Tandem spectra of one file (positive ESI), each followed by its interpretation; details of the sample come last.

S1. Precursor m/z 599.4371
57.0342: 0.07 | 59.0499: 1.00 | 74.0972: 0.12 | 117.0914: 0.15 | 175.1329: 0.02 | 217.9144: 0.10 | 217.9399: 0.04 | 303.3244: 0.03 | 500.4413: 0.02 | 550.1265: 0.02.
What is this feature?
Likely PPG (10), CC(O)COC(C)COC(C)COC(C)COC(C)COC(C)COC(C)COC(C)COC(C)COC(C)CO or a close isomer (C30H62O11, [M+H]+). Class: Organooxygen compounds. Confidence 0.84. Elutes at 8.3 min.
Chance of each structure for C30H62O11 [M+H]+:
- PPG (10), CC(O)COC(C)COC(C)COC(C)COC(C)COC(C)COC(C)COC(C)COC(C)COC(C)CO 45%
- CC(O)COC(C)COC(C)COC(C)COC(C)COCC(C)OCC(C)OCC(C)OCC(C)OCC(C)O 11%
- none of these 44%
Peaks:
- 57.0342 = C3H5O+
- 59.0499 = C3H7O+
- 117.0914 = C6H13O2+

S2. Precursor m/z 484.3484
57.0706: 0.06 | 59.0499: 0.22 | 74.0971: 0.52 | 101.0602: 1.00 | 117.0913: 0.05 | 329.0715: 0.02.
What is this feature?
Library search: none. Formula candidates: C23H50NO9+, score 0.66. If C23H50NO9+: fragment formulas: 117.0913 C6H13O2+, 101.0602 C5H9O2+, 59.0499 C3H7O+, 57.0706 C4H9+. Elutes at 8.0 min.

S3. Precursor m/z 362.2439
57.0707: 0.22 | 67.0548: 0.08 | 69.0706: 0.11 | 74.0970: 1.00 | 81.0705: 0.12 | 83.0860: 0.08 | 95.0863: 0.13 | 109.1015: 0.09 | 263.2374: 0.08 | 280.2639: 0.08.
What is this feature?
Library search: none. Formula candidates: C20H32N3O3+, score 0.46. Low-mass fragments fit 109.1015 C8H13+, 95.0863 C7H11+, 83.0860 C6H11+, 81.0705 C6H9+, 74.0970 C4H12N+, 67.0548 C5H7+. Elutes at 8.4 min.

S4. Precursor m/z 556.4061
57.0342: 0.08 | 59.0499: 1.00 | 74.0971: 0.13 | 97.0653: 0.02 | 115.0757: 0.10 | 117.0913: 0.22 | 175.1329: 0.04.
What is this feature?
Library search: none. No formula scored well. Low-mass fragments fit 117.0913 C6H13O2+, 115.0757 C6H11O2+, 74.0971 C4H12N+. Elutes at 7.9 min.

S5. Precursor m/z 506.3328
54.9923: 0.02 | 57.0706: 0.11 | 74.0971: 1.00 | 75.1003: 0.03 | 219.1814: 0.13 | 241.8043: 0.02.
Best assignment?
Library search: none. Formula candidates: C25H48NO9+, score 0.24. Low-mass fragments fit 74.0971 C4H12N+. Elutes at 8.2 min.

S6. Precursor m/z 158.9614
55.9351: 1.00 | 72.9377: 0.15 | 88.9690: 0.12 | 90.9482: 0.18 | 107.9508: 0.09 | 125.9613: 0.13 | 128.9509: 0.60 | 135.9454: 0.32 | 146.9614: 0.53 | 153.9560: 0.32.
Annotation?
Likely inorganic or metal-containing ion. Confidence 0.80. Elutes at 7.8 min.

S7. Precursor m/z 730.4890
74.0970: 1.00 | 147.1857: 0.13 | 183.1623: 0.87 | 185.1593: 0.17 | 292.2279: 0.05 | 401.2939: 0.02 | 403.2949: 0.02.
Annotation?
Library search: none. Formula candidates: C42H68NO9+, score 0.64. The first would be C42H67NO9 as [M+H]+. If C42H68NO9+: peaks explained: 292.2279 C18H30NO2+, 74.0970 C4H12N+. Elutes at 8.0 min.

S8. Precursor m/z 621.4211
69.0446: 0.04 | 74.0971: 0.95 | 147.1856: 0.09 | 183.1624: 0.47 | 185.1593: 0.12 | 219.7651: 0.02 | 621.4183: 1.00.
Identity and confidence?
Tentative composition C30H62NaO11+. Another ion of the same compound would help confirm this. Some main peaks are unassigned, so the spectrum may be mixed. Elutes at 8.3 min.

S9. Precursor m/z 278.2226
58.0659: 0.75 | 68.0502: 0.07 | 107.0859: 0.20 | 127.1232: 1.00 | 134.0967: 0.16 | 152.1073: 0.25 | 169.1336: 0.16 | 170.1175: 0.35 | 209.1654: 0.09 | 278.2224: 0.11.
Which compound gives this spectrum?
Tentative composition C16H28N3O+. Confidence 0.53. Elutes at 7.9 min.
Peaks:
- 58.0659 = C3H8N+
- 68.0502 = C4H6N+
- 107.0859 = C8H11+
- 127.1232 = C7H15N2+
- 134.0967 = C9H12N+
- 152.1073 = C9H14NO+
- 169.1336 = C9H17N2O+
- 209.1654 = C12H21N2O+ (loss of C4H7N)
- 278.2224 = precursor

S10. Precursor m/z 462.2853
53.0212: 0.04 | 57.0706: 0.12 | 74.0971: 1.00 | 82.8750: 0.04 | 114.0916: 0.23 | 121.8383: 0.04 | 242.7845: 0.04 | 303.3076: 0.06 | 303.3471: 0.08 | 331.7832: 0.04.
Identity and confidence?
Tentative composition C26H40NO6+. Another ion of the same compound would help confirm this. Confidence 0.67. Elutes at 7.9 min.
Peaks:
- 57.0706 = C4H9+
- 74.0971 = C4H12N+
- 114.0916 = C6H12NO+

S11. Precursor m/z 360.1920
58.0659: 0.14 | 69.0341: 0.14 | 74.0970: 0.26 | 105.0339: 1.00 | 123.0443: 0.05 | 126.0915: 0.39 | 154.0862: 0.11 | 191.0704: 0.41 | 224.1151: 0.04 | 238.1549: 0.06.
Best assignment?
Tentative composition C19H26N3O4+. Confidence 0.58. Elutes at 8.1 min.
Peaks:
- 58.0659 = C3H8N+
- 69.0341 = C4H5O+
- 74.0970 = C4H12N+
- 105.0339 = C7H5O+
- 123.0443 = C7H7O2+
- 126.0915 = C7H12NO+
- 154.0862 = C8H12NO2+
- 191.0704 = C11H11O3+
- 238.1549 = C12H20N3O2+

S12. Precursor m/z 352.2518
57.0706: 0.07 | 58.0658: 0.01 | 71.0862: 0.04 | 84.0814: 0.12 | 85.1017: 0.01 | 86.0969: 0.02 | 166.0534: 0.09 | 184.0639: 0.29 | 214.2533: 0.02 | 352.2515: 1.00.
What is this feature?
Composition C17H38NO4S+; not identified further. Confidence 0.99. Elutes at 8.1 min.
Chance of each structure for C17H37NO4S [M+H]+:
- dodecyl-(2-hydroxy-3-sulfopropyl)-dimethylazanium, CCCCCCCCCCCC[N+](C)(C)CC(O)CS(=O)(=O)[O-] 30%
- none of these 70%
Peaks:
- 57.0706 = C4H9+
- 58.0658 = C3H8N+
- 71.0862 = C5H11+
- 84.0814 = C5H10N+
- 85.1017 = C6H13+
- 86.0969 = C5H12N+
- 166.0534 = C5H12NO3S+
- 184.0639 = C5H14NO4S+
- 214.2533 = C14H32N+
- 352.2515 = precursor

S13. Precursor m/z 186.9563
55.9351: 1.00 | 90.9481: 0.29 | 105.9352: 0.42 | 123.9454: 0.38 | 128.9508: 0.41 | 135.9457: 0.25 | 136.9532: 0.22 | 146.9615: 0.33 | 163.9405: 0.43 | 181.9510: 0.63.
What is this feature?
Likely inorganic or metal-containing ion. Confidence 0.80. Elutes at 7.9 min.

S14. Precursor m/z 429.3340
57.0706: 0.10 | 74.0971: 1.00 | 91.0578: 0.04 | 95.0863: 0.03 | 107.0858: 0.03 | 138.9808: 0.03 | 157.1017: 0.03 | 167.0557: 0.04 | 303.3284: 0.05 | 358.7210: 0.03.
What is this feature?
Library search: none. No formula scored well. Low-mass fragments fit 74.0971 C4H12N+. Elutes at 8.0 min.

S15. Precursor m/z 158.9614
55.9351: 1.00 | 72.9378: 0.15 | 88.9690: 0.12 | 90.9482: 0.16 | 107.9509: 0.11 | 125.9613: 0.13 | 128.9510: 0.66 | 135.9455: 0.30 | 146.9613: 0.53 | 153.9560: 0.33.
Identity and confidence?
Likely inorganic or metal-containing ion. Confidence 0.80. Elutes at 8.4 min.

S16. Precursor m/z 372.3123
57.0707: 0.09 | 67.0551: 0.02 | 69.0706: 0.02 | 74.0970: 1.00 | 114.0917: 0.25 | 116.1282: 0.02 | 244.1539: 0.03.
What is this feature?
Tentative composition C21H42NO4+. Confidence 0.61. Elutes at 8.4 min.
Peaks:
- 57.0707 = C4H9+
- 74.0970 = C4H12N+
- 114.0917 = C6H12NO+

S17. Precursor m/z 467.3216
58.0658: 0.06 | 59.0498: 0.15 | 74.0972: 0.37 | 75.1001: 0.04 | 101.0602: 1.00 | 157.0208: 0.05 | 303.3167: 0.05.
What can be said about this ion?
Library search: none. No formula scored well. Low-mass fragments fit 101.0602 C5H9O2+, 59.0498 C3H7O+, 58.0658 C3H8N+. Elutes at 8.0 min.

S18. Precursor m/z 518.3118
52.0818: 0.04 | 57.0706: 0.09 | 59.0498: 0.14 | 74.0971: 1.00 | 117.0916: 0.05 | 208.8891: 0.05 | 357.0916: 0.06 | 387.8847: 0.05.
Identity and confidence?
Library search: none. Formula candidates: C29H44NO7+, score 0.57. If C29H44NO7+: assigned ions: 117.0916 C6H13O2+, 74.0971 C4H12N+, 59.0498 C3H7O+, 57.0706 C4H9+. Elutes at 8.4 min.

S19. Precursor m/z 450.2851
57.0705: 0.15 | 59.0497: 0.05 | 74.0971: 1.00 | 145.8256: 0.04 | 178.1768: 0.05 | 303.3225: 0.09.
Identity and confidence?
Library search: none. Formula candidates: C25H40NO6+, score 0.73. If C25H40NO6+: main product ions: 74.0971 C4H12N+, 59.0497 C3H7O+, 57.0705 C4H9+. Elutes at 8.2 min.

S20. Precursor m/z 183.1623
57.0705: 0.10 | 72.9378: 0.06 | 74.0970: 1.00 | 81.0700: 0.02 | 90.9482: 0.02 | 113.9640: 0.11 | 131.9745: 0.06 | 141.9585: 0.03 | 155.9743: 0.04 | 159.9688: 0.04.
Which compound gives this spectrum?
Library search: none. No formula scored well. Low-mass fragments fit 74.0970 C4H12N+. Elutes at 8.3 min.

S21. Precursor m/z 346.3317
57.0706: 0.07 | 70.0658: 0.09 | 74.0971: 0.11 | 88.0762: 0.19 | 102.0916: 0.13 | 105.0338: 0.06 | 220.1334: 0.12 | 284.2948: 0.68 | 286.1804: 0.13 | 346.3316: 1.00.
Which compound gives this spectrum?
[M+H]+ of C20H43NO3; a weak lead is 2-[2-(2-hydroxyethoxy)ethyl-tetradecylamino]ethanol, CCCCCCCCCCCCCCN(CCO)CCOCCO or something close to it. Confidence 0.51. Elutes at 8.2 min.
Chance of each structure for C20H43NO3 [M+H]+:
- 2-[2-(2-hydroxyethoxy)ethyl-tetradecylamino]ethanol, CCCCCCCCCCCCCCN(CCO)CCOCCO 51%
- none of these 49%
Peaks:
- 57.0706 = C4H9+
- 70.0658 = C4H8N+
- 74.0971 = C4H12N+
- 88.0762 = C4H10NO+
- 102.0916 = C5H12NO+
- 284.2948 = C18H38NO+ (loss of C2H6O2)
- 346.3316 = precursor

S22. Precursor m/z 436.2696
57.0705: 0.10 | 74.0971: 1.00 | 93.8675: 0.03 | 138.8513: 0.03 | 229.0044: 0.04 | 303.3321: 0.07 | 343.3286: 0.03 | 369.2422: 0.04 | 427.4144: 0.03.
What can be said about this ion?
Tentative composition C24H38NO6+. A better scan would help confirm this. Confidence 0.80. Elutes at 7.9 min.
Peaks:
- 57.0705 = C4H9+
- 74.0971 = C4H12N+

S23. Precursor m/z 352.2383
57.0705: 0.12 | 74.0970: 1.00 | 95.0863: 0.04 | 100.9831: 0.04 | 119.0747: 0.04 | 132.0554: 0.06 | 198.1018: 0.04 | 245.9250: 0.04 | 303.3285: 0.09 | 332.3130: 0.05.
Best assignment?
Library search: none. Formula candidates: C22H30N3O+, score 0.51. The first would be C22H29N3O as [M+H]+. If C22H30N3O+: assigned ions: 132.0554 C7H6N3+, 74.0970 C4H12N+, 57.0705 C4H9+. Elutes at 8.3 min.

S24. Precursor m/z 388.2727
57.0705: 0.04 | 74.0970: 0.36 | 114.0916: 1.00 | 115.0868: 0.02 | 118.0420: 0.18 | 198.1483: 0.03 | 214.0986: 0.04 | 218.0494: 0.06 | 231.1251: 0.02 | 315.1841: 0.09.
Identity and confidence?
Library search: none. No formula scored well. Low-mass fragments fit 114.0916 C6H12NO+, 74.0970 C4H12N+. Elutes at 8.0 min.

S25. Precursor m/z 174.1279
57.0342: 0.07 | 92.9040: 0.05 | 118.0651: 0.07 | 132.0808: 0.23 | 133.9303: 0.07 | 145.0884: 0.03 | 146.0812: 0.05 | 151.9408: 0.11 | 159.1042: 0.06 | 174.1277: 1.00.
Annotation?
Likely 2,2,4-Trimethyl-1,2-dihydroquinoline, CC1=CC(C)(C)Nc2ccccc21 (C12H15N, [M+H]+). Confidence 0.79. Elutes at 8.2 min.
Chance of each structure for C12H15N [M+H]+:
- 2,2,4-Trimethyl-1,2-dihydroquinoline, CC1=CC(C)(C)Nc2ccccc21 79%
- none of these 21%
Peaks:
- 118.0651 = C8H8N+ (loss of C4H8)
- 132.0808 = C9H10N+ (loss of C3H6)
- 145.0884 = C10H11N+•
- 159.1042 = C11H13N+•
- 174.1277 = precursor

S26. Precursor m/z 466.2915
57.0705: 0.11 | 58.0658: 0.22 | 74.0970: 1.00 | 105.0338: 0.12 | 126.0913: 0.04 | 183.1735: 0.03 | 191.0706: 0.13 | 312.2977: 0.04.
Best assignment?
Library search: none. Formula candidates: C24H40N3O6+, score 0.57. The first would be C24H39N3O6 as [M+H]+. If C24H40N3O6+: fragments: 191.0706 C11H11O3+, 105.0338 C7H5O+, 74.0970 C4H12N+, 58.0658 C3H8N+, 57.0705 C4H9+. Elutes at 8.0 min.

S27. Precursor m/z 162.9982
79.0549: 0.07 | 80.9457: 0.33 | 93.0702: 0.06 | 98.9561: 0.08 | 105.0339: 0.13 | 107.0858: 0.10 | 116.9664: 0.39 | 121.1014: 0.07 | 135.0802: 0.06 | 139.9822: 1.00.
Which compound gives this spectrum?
Likely inorganic or metal-containing ion. A better scan would help confirm this. Confidence 0.78. Elutes at 8.4 min.

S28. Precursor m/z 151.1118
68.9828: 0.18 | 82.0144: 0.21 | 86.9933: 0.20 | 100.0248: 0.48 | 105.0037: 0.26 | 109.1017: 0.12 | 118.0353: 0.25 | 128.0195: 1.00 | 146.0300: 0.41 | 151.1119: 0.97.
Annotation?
Composition C10H15O+; not identified further. Some main peaks are unassigned, so the spectrum may be mixed. Elutes at 7.9 min.

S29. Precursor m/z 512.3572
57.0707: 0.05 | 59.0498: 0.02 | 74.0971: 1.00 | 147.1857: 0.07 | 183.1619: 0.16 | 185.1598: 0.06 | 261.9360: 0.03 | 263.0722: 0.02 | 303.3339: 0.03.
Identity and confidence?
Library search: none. Formula candidates: C28H50NO7+, score 0.10. Low-mass fragments fit 74.0971 C4H12N+. Elutes at 8.3 min.

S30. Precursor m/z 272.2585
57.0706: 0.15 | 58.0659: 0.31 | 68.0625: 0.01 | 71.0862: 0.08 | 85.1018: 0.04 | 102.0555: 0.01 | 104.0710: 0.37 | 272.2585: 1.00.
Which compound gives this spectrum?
Likely 2-(Dodecyldimethylammonio)acetate, CCCCCCCCCCCC[N+](C)(C)CC(=O)[O-] or a close isomer (C16H33NO2, [M+H]+). Confidence 0.82. Elutes at 8.1 min.
Chance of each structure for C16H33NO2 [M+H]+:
- 2-(Dodecyldimethylammonio)acetate, CCCCCCCCCCCC[N+](C)(C)CC(=O)[O-] 82%
- none of these 18%
Peaks:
- 57.0706 = C4H9+
- 58.0659 = C3H8N+
- 71.0862 = C5H11+
- 85.1018 = C6H13+
- 104.0710 = C4H10NO2+
- 272.2585 = precursor

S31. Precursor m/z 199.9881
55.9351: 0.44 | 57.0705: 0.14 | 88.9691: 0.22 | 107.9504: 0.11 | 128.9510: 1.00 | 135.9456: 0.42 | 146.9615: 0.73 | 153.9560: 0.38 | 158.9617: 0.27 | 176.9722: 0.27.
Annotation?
Likely inorganic or metal-containing ion. Confidence 0.80. Elutes at 8.4 min.

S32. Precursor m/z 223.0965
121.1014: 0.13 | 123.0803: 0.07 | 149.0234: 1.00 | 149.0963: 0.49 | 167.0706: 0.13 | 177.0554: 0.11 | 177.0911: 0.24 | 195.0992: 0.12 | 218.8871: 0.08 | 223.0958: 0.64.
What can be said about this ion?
Tentatively Diethyl phthalate, CCOC(=O)c1ccccc1C(=O)OCC (C12H14O4, [M+H]+). Confidence 0.59. Elutes at 8.2 min.
Chance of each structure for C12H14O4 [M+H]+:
- Diethyl phthalate, CCOC(=O)c1ccccc1C(=O)OCC 59%
- none of these 41%
Peaks:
- 121.1014 = C9H13+
- 123.0803 = C8H11O+
- 149.0234 = C8H5O3+ (loss of C4H10O)
- 149.0963 = C10H13O+ (loss of C2H2O3)
- 167.0706 = C9H11O3+ (loss of C3H4O)
- 177.0554 = C10H9O3+ (loss of C2H6O)
- 177.0911 = C11H13O2+ (loss of CH2O2)
- 223.0958 = precursor

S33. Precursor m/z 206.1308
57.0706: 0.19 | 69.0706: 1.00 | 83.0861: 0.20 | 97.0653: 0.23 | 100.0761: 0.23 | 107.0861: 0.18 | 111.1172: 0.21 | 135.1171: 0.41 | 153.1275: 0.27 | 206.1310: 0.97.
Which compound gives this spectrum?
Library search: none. No formula scored well. Low-mass fragments fit 153.1275 C10H17O+, 135.1171 C10H15+, 111.1172 C8H15+, 107.0861 C8H11+, 100.0761 C5H10NO+, 97.0653 C6H9O+, 83.0861 C6H11+, 69.0706 C5H9+. Elutes at 7.9 min.

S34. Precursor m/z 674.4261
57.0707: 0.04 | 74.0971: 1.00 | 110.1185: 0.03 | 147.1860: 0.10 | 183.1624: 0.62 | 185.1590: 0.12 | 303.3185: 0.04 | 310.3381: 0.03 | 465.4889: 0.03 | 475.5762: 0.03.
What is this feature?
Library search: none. Formula candidates: C38H60NO9+, score 0.46. Low-mass fragments fit 74.0971 C4H12N+. Elutes at 8.2 min.

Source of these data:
Source given for the study: environmental samples
MS platform: Q Exactive
Preparation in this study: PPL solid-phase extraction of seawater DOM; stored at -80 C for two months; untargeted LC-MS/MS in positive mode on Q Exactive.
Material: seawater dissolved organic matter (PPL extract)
Method: LC-MS/MS positive mode, Q Exactive
Setting: CTD cast seawater
Study: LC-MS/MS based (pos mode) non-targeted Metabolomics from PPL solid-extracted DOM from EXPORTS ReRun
